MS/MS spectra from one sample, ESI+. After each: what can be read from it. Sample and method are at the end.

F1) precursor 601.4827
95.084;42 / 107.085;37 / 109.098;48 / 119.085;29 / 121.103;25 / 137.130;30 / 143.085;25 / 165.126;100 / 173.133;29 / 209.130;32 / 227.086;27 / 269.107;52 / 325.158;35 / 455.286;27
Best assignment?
Ion formula probably C38H65O5+. Much of the strong signal is not assigned to this ion. Retention 952 s.

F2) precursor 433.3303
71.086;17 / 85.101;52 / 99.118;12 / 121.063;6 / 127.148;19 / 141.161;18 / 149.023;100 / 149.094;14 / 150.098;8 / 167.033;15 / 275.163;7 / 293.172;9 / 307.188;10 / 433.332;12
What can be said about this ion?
The ion is C27H45O4+. A better scan would help confirm this. Retention 953 s.

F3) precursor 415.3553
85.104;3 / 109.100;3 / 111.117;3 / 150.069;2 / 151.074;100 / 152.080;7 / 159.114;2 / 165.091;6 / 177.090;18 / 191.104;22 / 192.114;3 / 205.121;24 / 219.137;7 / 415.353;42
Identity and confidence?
Ion formula probably C28H47O2+. Class: Prenol lipids. Retention 954 s.
Structure candidates for C28H46O2 [M+H]+, most likely first: CC(C)=CCCC(C)CCCC(C)CCCC1(C)CCc2cc(O)c(C)c(C)c2O1 (0.28); CC(C)=CCCC(C)CCCC(C)CCCC1(C)CCc2c(C)c(O)cc(C)c2O1 (0.13); something else (0.59)

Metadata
Source given for the study: eudicotyledons
MS platform: Maxis II q-TOF
Preparation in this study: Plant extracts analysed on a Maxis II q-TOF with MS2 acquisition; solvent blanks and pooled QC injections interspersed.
Title: Various plant parts
Repository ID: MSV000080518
